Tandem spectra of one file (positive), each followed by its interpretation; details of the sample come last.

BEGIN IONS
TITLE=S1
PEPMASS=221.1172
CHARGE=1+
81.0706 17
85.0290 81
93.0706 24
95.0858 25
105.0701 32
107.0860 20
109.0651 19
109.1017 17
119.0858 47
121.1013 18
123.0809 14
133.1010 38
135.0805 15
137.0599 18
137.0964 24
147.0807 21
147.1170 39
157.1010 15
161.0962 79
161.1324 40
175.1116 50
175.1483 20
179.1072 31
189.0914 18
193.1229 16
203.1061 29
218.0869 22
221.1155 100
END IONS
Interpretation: Mass differences fit C2H2O to 179.1072, CH2O2 to 175.1116, C2H4O2 to 161.0962, C2H2O3 to 147.1170. Small ions: 161.0962 C11H13O+, 147.1170 C11H15+, 137.0964 C9H13O+, 135.0805 C9H11O+, 123.0809 C8H11O+, 121.1013 C9H13+, 119.0858 C9H11+, 109.1017 C8H13+, 109.0651 C7H9O+, 107.0860 C8H11+, 105.0701 C8H9+, 95.0858 C7H11+, 93.0706 C7H9+, 85.0290 C4H5O2+, 81.0706 C6H9+. No confident formula. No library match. It comes off at 501 s.

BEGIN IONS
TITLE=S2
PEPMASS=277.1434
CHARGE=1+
93.0705 19 C7H9+
109.0652 14 C7H9O+
119.0861 20 C9H11+
135.0808 15 C9H11O+
143.0856 18 C11H11+
147.0807 15 C10H11O+
151.0760 20 C9H11O2+
157.1016 21 C12H13+
159.1176 14 C12H15+
161.0962 19 C11H13O+
165.0910 35 C10H13O2+
171.1171 21 C13H15+
175.0750 26 C11H11O2+
175.1114 25 C12H15O+
185.1329 21 C14H17+ (C2H4O4 lost)
189.0909 53 C12H13O2+ (C4H8O2 lost)
189.1271 32 C13H17O+ (C3H4O3 lost)
199.1118 23 C14H15O+ (C2H6O3 lost)
203.1070 41 C13H15O2+ (C3H6O2 lost)
203.1433 15 C14H19O+ (C2H2O3 lost)
213.1275 23 C15H17O+ (CH2O2 + H2O lost)
215.1066 23 C14H15O2+ (C2H6O2 lost)
217.0860 20 C13H13O3+ (C3H8O lost)
217.1225 56 C14H17O2+ (C2H4O2 lost)
231.1378 100 C15H19O2+ (CH2O2 lost)
241.1221 40 C16H17O2+ (2 H2O lost)
259.1331 54 C16H19O3+ (H2O lost)
277.1443 34 C16H21O4+ (precursor)
END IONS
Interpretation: Likely formula C16H20O4 ([M+H]+, ion C16H21O4+). It comes off at 502 s.
Candidates, with the chance of each: 0.21 CC1=C(C)C(=O)C(CCC2(C)CCC(=O)O2)=C(C)C1=O as [M+H]+; 0.16 CC(=CCC1=C(C)C(=O)C(C)=C(C)C1=O)CCC(=O)O as [M+H]+; 0.07 Tocopheronic acid, CC1=C(C)C(=O)C(CCC(C)(O)CCC(=O)O)=C(C)C1=O as [M+H-H2O]+; 0.56 something else

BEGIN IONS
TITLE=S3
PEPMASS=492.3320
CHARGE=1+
55.0547 3
57.0705 8 C4H9+
58.0659 15 C3H8N+
65.9100 3
67.0547 7 C5H7+
74.0970 84 C4H12N+
79.0545 5 C6H7+
81.0703 5 C6H9+
91.0548 6 C7H7+
95.0858 5 C7H11+
100.1122 12 C6H14N+
105.0702 6 C8H9+
107.0859 4 C8H11+
119.0853 4 C9H11+
131.0862 4 C10H11+
133.1006 4 C10H13+
144.1018 10 C7H14NO2+
161.0957 3
236.1501 7 C10H22NO5+
492.3320 100 C28H46NO6+ (precursor)
END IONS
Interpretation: Tentatively the lipid LDGTS 18:5 (C28H45NO6, [M+H]+). It comes off at 502 s.

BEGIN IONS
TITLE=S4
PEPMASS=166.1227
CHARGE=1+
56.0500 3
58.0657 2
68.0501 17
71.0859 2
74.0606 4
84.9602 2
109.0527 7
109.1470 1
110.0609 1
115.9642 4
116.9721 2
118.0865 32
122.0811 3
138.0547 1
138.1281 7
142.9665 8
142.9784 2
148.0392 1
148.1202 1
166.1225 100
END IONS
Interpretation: Tentative composition C10H16NO+. It comes off at 512 s.

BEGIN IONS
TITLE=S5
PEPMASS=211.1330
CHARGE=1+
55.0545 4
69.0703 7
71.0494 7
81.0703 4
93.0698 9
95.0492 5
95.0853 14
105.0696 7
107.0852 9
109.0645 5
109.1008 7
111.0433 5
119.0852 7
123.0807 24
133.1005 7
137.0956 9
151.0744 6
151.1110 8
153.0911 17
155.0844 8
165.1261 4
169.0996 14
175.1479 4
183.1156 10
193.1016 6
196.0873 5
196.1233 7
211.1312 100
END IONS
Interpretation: Small ions: 123.0807 C8H11O+, 95.0492 C6H7O+, 93.0698 C7H9+, 81.0703 C6H9+, 71.0494 C4H7O+, 69.0703 C5H9+, 55.0545 C4H7+. No confident formula. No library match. It comes off at 513 s.

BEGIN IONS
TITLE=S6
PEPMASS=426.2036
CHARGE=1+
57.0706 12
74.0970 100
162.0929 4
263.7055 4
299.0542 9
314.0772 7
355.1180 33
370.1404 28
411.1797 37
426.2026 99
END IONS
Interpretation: Small ions: 74.0970 C4H12N+. Ranked ion formulas (unconfirmed): C23H28N3O5+ 0.12. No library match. It comes off at 514 s.

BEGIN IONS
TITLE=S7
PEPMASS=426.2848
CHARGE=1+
57.0705 10 C4H9+
74.0971 100 C4H12N+
218.2426 10
218.2690 4
260.1673 3
303.3301 4
411.1797 5
END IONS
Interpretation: Tentative composition C23H40NO6+. It comes off at 518 s.

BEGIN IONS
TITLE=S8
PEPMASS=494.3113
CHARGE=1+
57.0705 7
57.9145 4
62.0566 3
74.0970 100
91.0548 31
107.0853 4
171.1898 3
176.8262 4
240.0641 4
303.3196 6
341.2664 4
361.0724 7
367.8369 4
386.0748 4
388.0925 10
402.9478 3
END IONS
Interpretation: Small ions: 91.0548 C7H7+, 74.0970 C4H12N+, 57.0705 C4H9+. Ranked ion formulas (unconfirmed): C27H44NO7+ 0.34. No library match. It comes off at 534 s.

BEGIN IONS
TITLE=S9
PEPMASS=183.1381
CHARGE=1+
56.9428 12
57.0342 13 C3H5O+
57.0705 21 C4H9+
67.0546 13 C5H7+
69.0340 12 C4H5O+
69.0703 17 C5H9+
72.9378 26
81.0705 57 C6H9+
85.0653 19 C5H9O+ (C6H10O lost)
90.9479 13
93.0702 13 C7H9+ (C4H10O2 lost)
95.0494 13 C6H7O+ (C5H12O lost)
95.0860 67 C7H11+ (C4H8O2 lost)
97.9689 13
109.0647 24 C7H9O+ (C4H10O lost)
109.1012 27 C8H13+ (C3H6O2 lost)
113.0596 12 C6H9O2+ (C5H10 lost)
113.9640 100
118.9674 15
123.0810 31 C8H11O+ (C3H8O lost)
131.9743 40
137.1326 61 C10H17+ (CH2O2 lost)
155.0851 19
155.9746 14
159.9690 19
165.1277 29 C11H17O+ (H2O lost)
168.0929 24
183.1375 42 C11H19O2+ (precursor)
END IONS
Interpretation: Likely formula C11H18O2 ([M+H]+, ion C11H19O2+). It comes off at 536 s.

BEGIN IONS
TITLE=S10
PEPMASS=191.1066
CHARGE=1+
69.0705 8 C5H9+
80.9456 11
91.0547 8 C7H7+
93.0702 12 C7H9+ (C5H6O2 lost)
105.0703 20 C8H9+ (C4H6O2 lost)
107.0861 19 C8H11+ (C4H4O2 lost)
116.9662 35
117.0698 9 C9H9+ (C3H6O2 lost)
119.0859 22 C9H11+ (C3H4O2 lost)
121.0648 11 C8H9O+ (C4H6O lost)
121.1015 21 C9H13+ (C3H2O2 lost)
131.0858 30 C10H11+ (C2H4O2 lost)
133.1012 10 C10H13+ (C2H2O2 lost)
135.0805 24 C9H11O+ (C3H4O lost)
135.1166 18 C10H15+ (C2O2 lost)
139.9822 61
145.1014 34 C11H13+ (CH2O2 lost)
148.0881 17 C10H12O+•
149.0601 8 C9H9O2+ (C3H6 lost)
149.0963 26 C10H13O+ (C2H2O lost)
149.1321 9
154.9689 19
163.0753 14 C10H11O2+ (C2H4 lost)
163.1115 15 C11H15O+ (CO lost)
167.9770 83
173.0960 29 C12H13O+ (H2O lost)
173.1324 15
191.1065 100 C12H15O2+ (precursor)
END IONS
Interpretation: The ion is C12H15O2+. It comes off at 539 s.
Candidates for C12H14O2 [M+H]+, with the chance of each: 0.14 Ligustilide, CCCC=C1OC(=O)C2=C1CCC=C2; 0.86 something else

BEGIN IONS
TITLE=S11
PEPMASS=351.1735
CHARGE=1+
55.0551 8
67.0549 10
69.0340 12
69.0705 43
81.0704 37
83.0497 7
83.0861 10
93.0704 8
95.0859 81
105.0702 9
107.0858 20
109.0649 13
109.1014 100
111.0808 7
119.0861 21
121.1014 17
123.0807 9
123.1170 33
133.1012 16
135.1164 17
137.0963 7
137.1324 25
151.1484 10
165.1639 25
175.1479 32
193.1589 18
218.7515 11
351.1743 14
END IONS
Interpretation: Small ions: 165.1639 C12H21+, 151.1484 C11H19+, 137.0963 C9H13O+, 133.1012 C10H13+, 123.1170 C9H15+, 123.0807 C8H11O+, 121.1014 C9H13+, 119.0861 C9H11+, 111.0808 C7H11O+, 109.1014 C8H13+, 109.0649 C7H9O+, 107.0858 C8H11+, 105.0702 C8H9+, 95.0859 C7H11+, 93.0704 C7H9+, 83.0861 C6H11+, 83.0497 C5H7O+, 81.0704 C6H9+, 69.0705 C5H9+, 69.0340 C4H5O+. Ranked ion formulas (unconfirmed): C18H27N2O3S+ 0.46; C26H23O+ 0.09. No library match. It comes off at 545 s.

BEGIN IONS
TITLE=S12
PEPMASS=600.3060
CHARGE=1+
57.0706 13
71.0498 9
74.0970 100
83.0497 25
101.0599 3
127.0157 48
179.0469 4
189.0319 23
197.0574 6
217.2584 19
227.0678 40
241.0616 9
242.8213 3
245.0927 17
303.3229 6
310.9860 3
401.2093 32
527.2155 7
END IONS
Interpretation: Small ions: 83.0497 C5H7O+, 74.0970 C4H12N+, 71.0498 C4H7O+. No confident formula. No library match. It comes off at 546 s.

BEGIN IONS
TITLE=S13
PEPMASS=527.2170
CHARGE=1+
55.0550 4
57.0707 10 C4H9+
71.0498 15 C4H7O+
74.0971 22
83.0496 45 C5H7O+
101.0596 8 C5H9O2+
109.1014 5 C8H13+
110.9720 4
111.0449 8 C6H7O2+
127.0156 100 C2H8O4P+
135.0797 5
179.0475 10 C6H12O4P+
189.0312 52 C7H10O4P+
197.0576 8 C6H14O5P+
227.0677 44 C7H16O6P+
241.0628 19 C11H14O4P+
245.0941 28 C11H18O4P+
367.1349 6
381.1514 4
401.2083 30
END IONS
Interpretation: Likely formula C22H40O10P2 ([M+H]+, ion C22H41O10P2+). It comes off at 546 s.
Candidates for C22H40O10P2 [M+H]+, with the chance of each: 0.13 COP(=O)(OC)OCC(CO)(CO)COP(=O)(OC)Oc1ccc(C(C)(C)C)cc1C(C)(C)C (in silico); 0.04 COP(=O)(OC)OCC(CO)(CO)COP(=O)(OC)Oc1c(C(C)(C)C)cccc1C(C)(C)C (in silico); 0.83 something else

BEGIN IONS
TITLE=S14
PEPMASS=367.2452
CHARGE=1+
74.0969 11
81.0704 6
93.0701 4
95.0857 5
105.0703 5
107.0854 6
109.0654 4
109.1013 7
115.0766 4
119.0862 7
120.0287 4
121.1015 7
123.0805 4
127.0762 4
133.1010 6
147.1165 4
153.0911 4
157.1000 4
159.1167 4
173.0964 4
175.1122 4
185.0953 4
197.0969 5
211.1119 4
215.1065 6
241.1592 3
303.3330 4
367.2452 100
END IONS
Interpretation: Small ions: 127.0762 C7H11O2+, 123.0805 C8H11O+, 121.1015 C9H13+, 119.0862 C9H11+, 109.1013 C8H13+, 109.0654 C7H9O+, 107.0854 C8H11+, 105.0703 C8H9+, 95.0857 C7H11+, 93.0701 C7H9+, 81.0704 C6H9+, 74.0969 C4H12N+. No confident formula. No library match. It comes off at 548 s.

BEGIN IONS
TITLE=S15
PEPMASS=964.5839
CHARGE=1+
73.0654 5 C4H9O+
87.0448 26 C4H7O2+
89.0602 100 C4H9O2+
91.0547 10 C7H7+
93.0699 8 C7H9+
103.0549 8 C8H7+
105.0703 83 C8H9+
109.9684 5
119.0495 6 C8H7O+
121.0650 75 C8H9O+
131.0696 5
131.0856 13 C10H11+
133.0859 35 C6H13O3+
147.0802 20 C10H11O+
149.0966 7 C10H13O+
161.9779 5
165.0916 6 C10H13O2+
177.1126 7 C8H17O4+
178.9295 5
180.0038 5
223.1111 7
225.1281 7 C16H17O+
324.7727 5
END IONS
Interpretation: Tentative composition C48H86NO18+. It comes off at 554 s.

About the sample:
Source given for the study: environmental samples
Instrument: Q Exactive HF
Preparation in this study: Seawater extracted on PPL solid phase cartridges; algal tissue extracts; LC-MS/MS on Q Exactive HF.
This injection: material: seawater dissolved organic matter; water position: Mid_water; setting: kelp forest site 2; extract: PPL solid phase extraction
Dataset: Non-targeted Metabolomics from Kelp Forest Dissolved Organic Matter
